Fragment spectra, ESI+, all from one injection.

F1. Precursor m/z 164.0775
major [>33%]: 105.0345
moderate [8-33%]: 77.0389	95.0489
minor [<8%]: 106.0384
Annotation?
C10H11O2+; most likely C10H10O2 as [M+H]+. No structure assigned. The selected precursor is its M+1 isotope peak. (p = 0.71). tR 274 s.

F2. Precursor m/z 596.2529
major [>33%]: 126.0213 [C2H8NO3S+]	337.2517 [C24H33O+]	462.2662	463.2661
moderate [8-33%]: 159.1173 [C12H15+]	227.1414 [C16H19O+]	309.1303	319.2414 [C24H31+]	338.2545	450.2652
Which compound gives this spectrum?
[M+H]+ of C26H45NO10S2; a weak lead is 3-Sulfocholyltaurine, CC(CCC(=O)NCCS(=O)(=O)O)C1CCC2C3C(O)CC4CC(OS(=O)(=O)O)CCC4(C)C3CC(O)C12C or something close to it. Class: Steroids and steroid derivatives. (p = 0.52). tR 182 s.
Candidates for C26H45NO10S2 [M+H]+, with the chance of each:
  3-Sulfocholyltaurine, CC(CCC(=O)NCCS(=O)(=O)O)C1CCC2C3C(O)CC4CC(OS(=O)(=O)O)CCC4(C)C3CC(O)C12C (0.34)
  CC(CCC(=O)NCCS(=O)(=O)O)C1CCC2C3C(OS(=O)(=O)O)CC4CC(O)CCC4(C)C3CC(O)C12C (0.13)
  CC(CCC(=O)NCCS(=O)(=O)O)C1CCC2C3C(OS(=O)(=O)O)C(O)C4CC(O)CCC4(C)C3CCC12C (0.06)
  other (0.47)

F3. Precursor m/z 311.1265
major [>33%]: 211.0743 [C14H11O2+]
moderate [8-33%]: 149.0594 [C9H9O2+]	183.0798 [C13H11O+]	212.0776	225.0902 [C15H13O2+ loss of C4H6O2]	253.0848 [C16H13O3+ loss of C3H6O]
minor [<8%]: 105.0339 [C7H5O+]	155.0852 [C12H11+]	165.0694 [C13H9+]	237.0908 [C16H13O2+ loss of C3H6O2]
Identity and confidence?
C19H19O4+; most likely C19H18O4 as [M+H]+. No structure assigned. (p = 0.72). tR 218 s.
Candidates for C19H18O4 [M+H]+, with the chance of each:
  O=C1CCc2ccc(O)c(c2)-c2cc(ccc2O)CCC(=O)C1 (in silico) (0.07)
  O=C1C=CC(O)Cc2ccc(O)c(c2)-c2cc(ccc2O)CC1 (0.06)
  other (0.87)

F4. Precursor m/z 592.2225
major [>33%]: 126.0220 [C2H8NO3S+]	333.2189 [C24H29O+]	335.2351 [C24H31O+]	351.2307 [C24H31O2+]	353.2449 [C24H33O2+]
moderate [8-33%]: 448.2492 [C25H38NO4S+]	460.2487	476.2438	478.2585	496.2685
Annotation?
Best ion formula, uncertain: C26H42NO10S2+. Class: Steroids and steroid derivatives. (p = 0.88). tR 189 s.

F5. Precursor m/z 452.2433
major [>33%]: 295.2035 [C21H27O+]
moderate [8-33%]: 159.1157 [C12H15+]	211.1462 [C16H19+]	237.1612	251.1777 [C19H23+]	253.1926 [C19H25+]	277.1928 [C21H25+]	296.2064	327.1754 [C21H27OS+]	435.2166 [C24H35O5S+ loss of NH3]
Annotation?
C24H38NO5S+; most likely C24H37NO5S as [M+H]+. No structure assigned. (p = 0.75). tR 269 s.

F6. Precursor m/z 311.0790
major [>33%]: 108.0442 [C6H6NO+]	156.0107 [C6H6NO2S+ from *S(=O)(=O)c1ccc(N)cc1]	156.0762 [C6H10N3O2+ from *Nc1cc(OC)nc(OC)n1]
moderate [8-33%]: 92.0497 [C6H6N+ from *c1ccc(N)cc1]	154.0609 [C6H8N3O2+ from *Nc1cc(OC)nc(OC)n1]	245.1019 [C12H13N4O2+ loss of H2O2S]	311.0790 [C12H15N4O4S+ (precursor)]
minor [<8%]: 155.0678	173.0577 [C6H9N2O4+]	218.0213
Best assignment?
[M+H]+ of C12H14N4O4S, probably Sulfadimethoxine, COc1cc(NS(=O)(=O)c2ccc(N)cc2)nc(OC)n1. Class: Benzene and substituted derivatives. (p = 0.79). tR 233 s.
Candidates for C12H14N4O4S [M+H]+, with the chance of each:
  Sulfadimethoxine, COc1cc(NS(=O)(=O)c2ccc(N)cc2)nc(OC)n1 (0.79)
  sulphamoprine, COc1cc(OC)nc(NS(=O)(=O)c2ccc(N)cc2)n1 (0.09)
  Sulfadoxine, COc1ncnc(NS(=O)(=O)c2ccc(N)cc2)c1OC (0.05)
  other (0.07)

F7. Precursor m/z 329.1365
major [>33%]: 149.0595 [C9H9O2+]	199.0749 [C13H11O2+]	223.0740 [C15H11O2+]	225.0533 [C14H9O3+]	241.0851 [C15H13O3+ loss of C4H8O2]
moderate [8-33%]: 224.0789	225.0888 [C15H13O2+]	249.0896 [C17H13O2+ loss of C2H8O3]	267.0990 [C17H15O3+ loss of C2H6O2]	293.1162 [C19H17O3+ loss of 2 H2O]
Annotation?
C19H21O5+; most likely C19H20O5 as [M+H]+. No structure assigned. This scan alone may not settle the call. (p = 0.75). tR 206 s.
Candidates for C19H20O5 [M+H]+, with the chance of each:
  O=C1CCc2ccc(O)c(c2)-c2cc(ccc2O)CC(O)C(O)C1 (0.08)
  Casuarinondiol, O=C1CCC(O)Cc2ccc(O)c(c2)-c2cc(ccc2O)CC1O (0.06)
  O=C1CCc2ccc(O)c(c2)-c2cc(ccc2O)CC(O)CC1O (0.04)
  other (0.82)

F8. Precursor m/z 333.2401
major [>33%]: 149.0593 [C9H9O2+]
moderate [8-33%]: 105.0348 [C7H5O+]	150.0622
minor [<8%]: 85.0276	95.0495 [C6H7O+]	106.0367	119.0833	145.0990	147.1178	239.1786
Which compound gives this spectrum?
The ion is C21H33O3+. This scan alone may not settle the call. (p = 0.97). tR 257 s.
Candidates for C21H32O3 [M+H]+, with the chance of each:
  5beta-dihydrodeoxycorticosterone, CC12CCC(=O)CC1CCC1C2CCC2(C)C(C(=O)CO)CCC12 (0.19)
  17alpha-hydroxypregnenolone, CC(=O)C1(O)CCC2C3CC=C4CC(O)CCC4(C)C3CCC21C (0.09)
  Alfaxalone, CC(=O)C1CCC2C3CCC4CC(O)CCC4(C)C3C(=O)CC12C (0.07)
  CC(=O)C12OC1CC1C3CCC4CC(O)CCC4(C)C3CCC12C (0.05)
  CC(=O)C1CCC2C3CC(O)C4CC(O)CCC4(C)C3=CCC12C (0.04)
  other (0.56)

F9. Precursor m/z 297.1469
major [>33%]: 199.0745 [C13H11O2+ loss of C6H10O]	211.0742 [C14H11O2+ loss of C5H10O]	219.0796 [C16H11O+ loss of C3H10O2]	223.0739 [C15H11O2+ loss of C4H10O]	237.0892 [C16H13O2+ loss of C3H8O]	279.1353 [C19H19O2+ loss of H2O]
moderate [8-33%]: 191.0849 [C15H11+]	194.0704	195.0785 [C14H11O+]	297.1469 [C19H21O3+ (precursor)]
Which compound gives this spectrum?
C19H21O3+; most likely C19H20O3 as [M+H]+. No structure assigned. (p = 0.85). tR 259 s.

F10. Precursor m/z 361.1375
major [>33%]: 105.0336 [C7H5O+]	163.0753 [C10H11O2+]
moderate [8-33%]: 156.1011 [C8H14NO2+]	164.0787	167.0704 [C9H11O3+]	194.0800 [C10H12NO3+]	201.1222	255.1110	273.1176	301.1171 [C16H17N2O4+ loss of C2H4O2]
Annotation?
C18H21N2O6+; most likely C18H20N2O6 as [M+H]+. No structure assigned. This scan alone may not settle the call. (p = 0.85). tR 190 s.
Candidates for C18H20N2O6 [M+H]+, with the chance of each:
  CC1=C(CCC(=O)O)C(=Cc2[nH]c(C=O)c(C)c2CCC(=O)O)NC1=O (in silico) (0.07)
  Cc1c(-c2[nH]c(C=O)c(CCC(=O)O)c2C)[nH]c(C=O)c1CCC(=O)O (in silico) (0.03)
  Cc1c(C=O)[nH]c(-c2[nH]c(C=O)c(C)c2CCC(=O)O)c1CCC(=O)O (in silico) (0.03)
  other (0.87)

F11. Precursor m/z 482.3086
major [>33%]: 107.0492 [C7H7O+]	335.2333	410.2674 [C26H36NO3+ loss of H8O4]
moderate [8-33%]: 133.0640 [C9H9O+]	159.1160 [C12H15+]	187.1102 [C13H15O+]	211.1472 [C16H19+]	227.1411 [C16H19O+]	317.2239 [C24H29+]	428.2751
Identity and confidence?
C26H44NO7+; most likely C26H43NO7 as [M+H]+. No structure assigned. This scan alone may not settle the call. (p = 0.84). tR 216 s.
Candidates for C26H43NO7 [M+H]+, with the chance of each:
  CC(CCC(=O)NCC(=O)O)C1CCC2C3C(O)CC4C(O)C(O)CCC4(C)C3CC(O)C12C (0.05)
  CC(CCC(=O)NCC(=O)O)C1CCC2C3C(O)C(O)C4CC(O)CCC4(C)C3CC(O)C12C (in silico) (0.04)
  CC(CCC(=O)NCC(=O)O)C1CCC2C3C(O)CC4CC(O)CC(O)C4(C)C3CC(O)C12C (in silico) (0.03)
  other (0.88)

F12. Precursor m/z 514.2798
major [>33%]: 126.0214 [C2H8NO3S+]	335.2343 [C24H31O+]	337.2495 [C24H33O+]	353.2446 [C24H33O2+]
moderate [8-33%]: 159.1161 [C12H15+]	355.2618 [C24H35O2+]	371.2567 [C24H35O3+]	460.2495 [C26H38NO4S+ loss of 3 H2O]	462.2622	478.2596 [C26H40NO5S+ loss of 2 H2O]
Best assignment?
C26H44NO7S+; most likely C26H43NO7S as [M+H]+. No structure assigned. Class: Steroids and steroid derivatives. (p = 0.76). tR 248 s.
Candidates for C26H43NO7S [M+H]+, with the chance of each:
  7-oxo-taurodeoxycholate, CC(CCC(=O)NCCS(=O)(=O)O)C1CCC2C3C(=O)CC4CC(O)CCC4(C)C3CC(O)C12C (0.11)
  CC(CCC(=O)NCCS(=O)(=O)O)C1CCC2C3C(=O)C(O)C4CC(O)CCC4(C)C3CCC12C (in silico) (0.06)
  other (0.83)

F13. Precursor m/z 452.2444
major [>33%]: 157.1004 [C12H13+]	159.1162 [C12H15+]	295.2039 [C21H27O+]	327.1755 [C21H27OS+]
moderate [8-33%]: 211.1469 [C16H19+]	251.1779 [C19H23+]	277.1932 [C21H25+]	313.2140 [C21H29O2+]	345.1868 [C21H29O2S+]	435.2172 [C24H35O5S+ loss of NH3]
What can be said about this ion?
C24H38NO5S+; most likely C24H37NO5S as [M+H]+. No structure assigned. Class: Steroids and steroid derivatives. (p = 0.73). tR 227 s.

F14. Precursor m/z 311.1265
major [>33%]: 105.0339 [C7H5O+]	149.0593 [C9H9O2+]	225.0900 [C15H13O2+ loss of C4H6O2]	237.0905 [C16H13O2+ loss of C3H6O2]
moderate [8-33%]: 125.1079	146.0605	211.0747 [C14H11O2+]	219.0783 [C16H11O+ loss of C3H8O3]	251.1062 [C17H15O2+ loss of C2H4O2]	309.1631
Which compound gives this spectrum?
Best ion formula, uncertain: C19H19O4+. This scan alone may not settle the call. (p = 0.84). tR 210 s.

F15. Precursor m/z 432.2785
major [>33%]: 89.0597 [C4H9O2+ from *CCOCCO]	133.0855 [C6H13O3+ from *CCOCCOCCO]	177.1125 [C8H17O4+ from *CCOCCOCCOCCO]
moderate [8-33%]: 415.2517 [C18H39O10+ loss of NH3]	430.2387
minor [<8%]: 134.0896	231.0529	249.0651	412.2222	430.2753
Which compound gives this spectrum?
[M+NH4]+ of C18H38O10, probably Nonaethylene glycol, OCCOCCOCCOCCOCCOCCOCCOCCOCCO. Class: Organooxygen compounds. (p = 0.84). tR 180 s.
Candidates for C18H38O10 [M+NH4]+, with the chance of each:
  Nonaethylene glycol, OCCOCCOCCOCCOCCOCCOCCOCCOCCO (0.84)
  other (0.16)

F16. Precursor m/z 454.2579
major [>33%]: 253.1927 [C19H25+]	279.2083 [C21H27+]	297.2183 [C21H29O+]
moderate [8-33%]: 145.1002 [C11H13+]	147.1155 [C11H15+]	159.1159 [C12H15+]	186.0569	211.1465 [C16H19+]	254.1961	280.2115
Annotation?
Best ion formula, uncertain: C24H40NO5S+. This scan alone may not settle the call. (p = 0.67). tR 275 s.

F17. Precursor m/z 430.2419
major [>33%]: 216.1218 [C10H18NO4+]
moderate [8-33%]: 115.0392 [C5H7O3+ from *C(=O)CCC(=O)OC]	123.1168 [C9H15+]	159.0650 [C7H11O4+ from *CCOC(=O)CCC(=O)OC]	217.1250	430.2439 [C21H36NO8+ (precursor)]
minor [<8%]: 102.0910 [C5H12NO+]	235.1687 [C15H23O2+]	242.1372 [C12H20NO4+]	385.2449
What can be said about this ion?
[M+H]+ of C21H35NO8, probably COC(=O)CCC(=O)OCCN1C(C)(C)CC(OC(=O)CCC(=O)OC)CC1(C)C. (p = 0.77). tR 208 s.
Candidates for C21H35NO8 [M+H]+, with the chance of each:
  COC(=O)CCC(=O)OCCN1C(C)(C)CC(OC(=O)CCC(=O)OC)CC1(C)C (0.77)
  other (0.23)

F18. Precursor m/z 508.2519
major [>33%]: 126.0546 [C6H8NO2+]	138.0537 [C7H8NO2+]	204.0862 [C8H14NO5+]	267.1556
moderate [8-33%]: 84.0449 [C4H6NO+]	144.0643 [C6H10NO3+]	168.0645 [C8H10NO3+]	186.0732	265.1424 [C15H21O4+]	268.1580
What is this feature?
Best ion formula, uncertain: C26H38NO9+. (p = 0.59). tR 200 s.
Candidates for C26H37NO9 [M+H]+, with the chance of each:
  CC(=O)NC1C(OC2C(O)C(O)C3(C)CCC4c5ccc(O)cc5CCC4C23)OC(CO)C(O)C1O (0.27)
  CC(=O)NC1C(OC2C(O)C(O)C3C4CCc5cc(O)ccc5C4CCC23C)OC(CO)C(O)C1O (in silico) (0.04)
  CC(=O)NC1C(OC2C(O)C3C4CCc5cc(O)ccc5C4CCC3(C)C2O)OC(CO)C(O)C1O (in silico) (0.03)
  other (0.66)

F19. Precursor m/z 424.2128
major [>33%]: 145.1011 [C11H13+]	159.1157 [C12H15+]	183.1151 [C14H15+]	197.1314 [C15H17+]	239.1779 [C18H23+]	257.1881 [C18H25O+]	267.1719 [C19H23O+]	285.1821 [C19H25O2+]
moderate [8-33%]: 131.0855 [C10H11+]	249.1617 [C19H21+]
Which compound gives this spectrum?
Best ion formula, uncertain: C22H34NO5S+. (p = 0.79). tR 232 s.

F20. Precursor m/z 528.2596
major [>33%]: 126.0215 [C2H8NO3S+]	135.0798 [C9H11O+]	331.2039 [C24H27O+]	335.2350 [C24H31O+]	349.2140 [C24H29O2+]	460.2500
moderate [8-33%]: 208.0626	209.1315 [C16H17+]	223.1471 [C17H19+]	241.1573 [C17H21O+]
Annotation?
C26H42NO8S+; most likely C26H41NO8S as [M+H]+. No structure assigned. (p = 0.78). tR 235 s.

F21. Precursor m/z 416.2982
major [>33%]: 416.2982 [C22H42NO6+ (precursor)]
moderate [8-33%]: 85.0276 [C4H5O2+]	109.1015 [C8H13+]	121.1012 [C9H13+]	123.1165 [C9H15+]	125.0593 [C7H9O2+]	135.1170 [C10H15+]	144.1003 [C7H14NO2+]	159.1156 [C12H15+]	237.1844 [C15H25O2+]
What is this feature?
C22H42NO6+; most likely C22H41NO6 as [M+H]+. No structure assigned. This scan alone may not settle the call. (p = 0.81). tR 249 s.

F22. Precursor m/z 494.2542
major [>33%]: 126.0216 [C2H8NO3S+]	208.0631	209.1312 [C16H17+]	337.2507 [C24H33O+]	462.2635
moderate [8-33%]: 159.1165 [C12H15+]	199.1473 [C15H19+]	333.2209 [C24H29O+]	351.2295 [C24H31O2+]	476.2437 [C26H38NO5S+ loss of H2O]
Annotation?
Best ion formula, uncertain: C26H40NO6S+. Class: Steroids and steroid derivatives. (p = 0.71). tR 260 s.

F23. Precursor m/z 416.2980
major [>33%]: 85.0289 [C4H5O2+]	414.2835	416.2981 [C22H42NO6+ (precursor)]
moderate [8-33%]: 121.1003 [C9H13+]	125.0957 [C8H13O+]	144.1013 [C7H14NO2+]	149.1321 [C11H17+]	153.0899 [C9H13O2+]	171.1004 [C9H15O3+]	316.2615
What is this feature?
C22H42NO6+; most likely C22H41NO6 as [M+H]+. No structure assigned. This scan alone may not settle the call. (p = 0.81). tR 236 s.

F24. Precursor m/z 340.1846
major [>33%]: 86.0968 [C5H12N+]	105.0340 [C7H5O+]	116.0705 [C5H10NO2+]	163.0755 [C10H11O2+]	197.1275 [C10H17N2O2+]
moderate [8-33%]: 70.0659 [C4H8N+]	84.0451 [C4H6NO+]	129.0658 [C5H9N2O2+]	255.0665
minor [<8%]: 117.0734
Identity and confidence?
C16H26N3O5+; most likely C16H25N3O5 as [M+H]+. No structure assigned. (p = 0.76). tR 185 s.
Candidates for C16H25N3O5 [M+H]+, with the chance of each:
  CCC(C)C(NC(=O)C1CCC(=O)N1)C(=O)N1CCCC1C(=O)O (0.33)
  CC(C)CC(NC(=O)C1CCC(=O)N1)C(=O)N1CCCC1C(=O)O (0.09)
  other (0.58)

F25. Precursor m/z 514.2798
major [>33%]: 126.0213 [C2H8NO3S+]	208.0633 [C7H14NO4S+]	335.2350 [C24H31O+]	460.2495 [C26H38NO4S+ loss of 3 H2O]
moderate [8-33%]: 157.0998 [C12H13+]	159.1168 [C12H15+]	197.1315 [C15H17+]	227.1414 [C16H19O+]	317.2258 [C24H29+]	478.2603 [C26H40NO5S+ loss of 2 H2O]
Which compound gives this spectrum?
Tentatively 7-oxo-taurodeoxycholate, CC(CCC(=O)NCCS(=O)(=O)O)C1CCC2C3C(=O)CC4CC(O)CCC4(C)C3CC(O)C12C (C26H43NO7S, [M+H]+). Class: Steroids and steroid derivatives. (p = 0.51). tR 214 s.
Candidates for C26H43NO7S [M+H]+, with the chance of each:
  7-oxo-taurodeoxycholate, CC(CCC(=O)NCCS(=O)(=O)O)C1CCC2C3C(=O)CC4CC(O)CCC4(C)C3CC(O)C12C (0.51)
  other (0.49)

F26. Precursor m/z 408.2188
major [>33%]: 159.1158 [C12H15+]	253.1935 [C19H25+]	271.2041 [C19H27O+]
moderate [8-33%]: 145.1007 [C11H13+]	157.0996 [C12H13+]	171.1165 [C13H15+]	197.1314 [C15H17+]	199.1484 [C15H19+]	269.1894 [C19H25O+]	392.2240
Annotation?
Best ion formula, uncertain: C22H34NO4S+. This scan alone may not settle the call. (p = 0.76). tR 242 s.

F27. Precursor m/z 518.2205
major [>33%]: 281.2244 [C21H29+]
moderate [8-33%]: 133.1000 [C10H13+]	145.1004 [C11H13+]	157.1005 [C12H13+]	159.1162 [C12H15+]	213.1623 [C16H21+]	255.2091 [C19H27+]	282.2280	379.1909 [C21H31O4S+]	500.2101 [C24H38NO6S2+ loss of H2O]
Which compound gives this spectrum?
Best ion formula, uncertain: C24H40NO7S2+. (p = 0.50). tR 224 s.

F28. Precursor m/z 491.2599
major [>33%]: 281.2244 [C21H29+]	299.2340 [C21H31O+]	488.2941
moderate [8-33%]: 147.1158 [C11H15+]	255.2099 [C19H27+]	257.2236	282.2285	300.2385	317.2452 [C21H33O2+]	489.2962
What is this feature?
The ion is C27H39O8+. This scan alone may not settle the call. (p = 0.91). tR 276 s.

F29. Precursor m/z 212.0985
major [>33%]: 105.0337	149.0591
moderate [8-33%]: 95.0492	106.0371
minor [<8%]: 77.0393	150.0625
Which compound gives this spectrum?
Tentatively 2-(2-Hydroxyethoxy)ethyl benzoate, O=C(OCCOCCO)c1ccccc1 (C11H14O4, [M+H]+). The selected precursor is its M+1 isotope peak. (p = 0.60). tR 224 s.

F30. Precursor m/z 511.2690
major [>33%]: 133.1007 [C10H13+]	145.1004 [C11H13+]	157.1008 [C12H13+]	159.1159 [C12H15+]	211.1464 [C16H19+]	253.1934 [C19H25+]	255.2086 [C19H27+]	351.1607 [C19H27O4S+]	395.2918
moderate [8-33%]: 396.2958
Identity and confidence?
C27H43O7S+; most likely C27H42O7S as [M+H]+. No structure assigned. Class: Steroids and steroid derivatives. (p = 0.75). tR 267 s.

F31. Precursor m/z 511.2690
major [>33%]: 126.0211	133.1004 [C10H13+]	145.1003 [C11H13+]	157.1004 [C12H13+]	159.1161 [C12H15+]	253.1931 [C19H25+]	337.2508 [C24H33O+]	351.1602 [C19H27O4S+]	395.2918	462.2650
Which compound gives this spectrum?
C27H43O7S+; most likely C27H42O7S as [M+H]+. No structure assigned. Class: Steroids and steroid derivatives. (p = 0.74). tR 266 s.

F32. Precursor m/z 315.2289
major [>33%]: 105.0325 [C7H5O+]	149.0586 [C9H9O2+]
moderate [8-33%]: 150.0626	209.0574
minor [<8%]: 85.0284 [C4H5O2+]	161.1300	281.2224
Annotation?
Best ion formula, uncertain: C21H31O2+. (p = 0.71). tR 276 s.

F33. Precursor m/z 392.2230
major [>33%]: 157.1007 [C12H13+]	159.1161 [C12H15+]	253.1936 [C19H25+]	271.2047 [C19H27O+]
moderate [8-33%]: 143.0845 [C11H11+]	145.1007 [C11H13+]	171.1160 [C13H15+]	197.1315 [C15H17+]	199.1471 [C15H19+]	254.1971
Best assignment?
Best ion formula, uncertain: C22H34NO3S+. (p = 0.69). tR 243 s.

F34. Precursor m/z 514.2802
major [>33%]: 126.0214 [C2H8NO3S+]	335.2350 [C24H31O+]	355.2611 [C24H35O2+]	460.2488 [C26H38NO4S+ loss of 3 H2O]	478.2591 [C26H40NO5S+ loss of 2 H2O]
moderate [8-33%]: 208.0621	227.1419 [C16H19O+]	317.2246 [C24H29+]	337.2494 [C24H33O+]	356.2643
What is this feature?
C26H44NO7S+; most likely C26H43NO7S as [M+H]+. No structure assigned. Class: Steroids and steroid derivatives. (p = 0.74). tR 259 s.
Candidates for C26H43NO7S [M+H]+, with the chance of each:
  7-oxo-taurodeoxycholate, CC(CCC(=O)NCCS(=O)(=O)O)C1CCC2C3C(=O)CC4CC(O)CCC4(C)C3CC(O)C12C (0.09)
  CC(CCC(=O)NCCS(=O)(=O)O)C1CCC23C4C(CC(O)C12C)C1(C)CCC(O)CC1CC43O (0.03)
  other (0.88)

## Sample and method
Organism or sample type: Homo sapiens
Mass spectrometer: maXis
Preparation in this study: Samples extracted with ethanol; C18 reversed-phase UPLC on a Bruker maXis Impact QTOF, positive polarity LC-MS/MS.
Method: C18 RP-UPLC maXis Impact positive mode
Material: feces
Clinical group: healthy late preterm infant
Tags: SEED, untargeted metabolomics, skin, fecal, oral
